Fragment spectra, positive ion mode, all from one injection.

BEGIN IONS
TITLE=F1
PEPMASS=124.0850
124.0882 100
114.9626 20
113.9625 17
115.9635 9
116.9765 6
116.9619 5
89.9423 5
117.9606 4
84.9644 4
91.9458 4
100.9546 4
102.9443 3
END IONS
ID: Likely inorganic or metal-containing ion. This scan alone may not settle the call. Estimated probability 0.73. tR 10.0 min.

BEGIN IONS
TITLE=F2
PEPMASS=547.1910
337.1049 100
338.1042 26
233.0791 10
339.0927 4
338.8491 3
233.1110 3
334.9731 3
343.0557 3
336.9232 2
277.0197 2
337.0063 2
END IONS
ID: Tentative formulas, best first: C26H31N2O11+ (82% of fragment height). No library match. tR 7.0 min.

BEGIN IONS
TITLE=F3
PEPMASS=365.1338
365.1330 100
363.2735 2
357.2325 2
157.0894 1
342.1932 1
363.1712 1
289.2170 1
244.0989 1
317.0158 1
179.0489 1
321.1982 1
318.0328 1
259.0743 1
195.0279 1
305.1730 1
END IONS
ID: Tentative composition C20H22NaO5+. This ion alone may not settle the call. tR 2.4 min.

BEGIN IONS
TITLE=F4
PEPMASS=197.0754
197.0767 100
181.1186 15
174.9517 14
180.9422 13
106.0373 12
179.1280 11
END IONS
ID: The ion is C8H14NaO4+. This ion alone may not settle the call. tR 2.6 min.

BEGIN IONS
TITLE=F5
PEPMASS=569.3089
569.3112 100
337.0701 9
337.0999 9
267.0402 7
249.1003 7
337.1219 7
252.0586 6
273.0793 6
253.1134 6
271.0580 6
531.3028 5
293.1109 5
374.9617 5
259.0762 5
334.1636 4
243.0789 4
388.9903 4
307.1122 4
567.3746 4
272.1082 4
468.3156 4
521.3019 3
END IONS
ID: Tentative composition C24H50NaO13+. This ion alone may not settle the call. tR 2.9 min.

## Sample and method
Mass spectrometer: maXis
Sample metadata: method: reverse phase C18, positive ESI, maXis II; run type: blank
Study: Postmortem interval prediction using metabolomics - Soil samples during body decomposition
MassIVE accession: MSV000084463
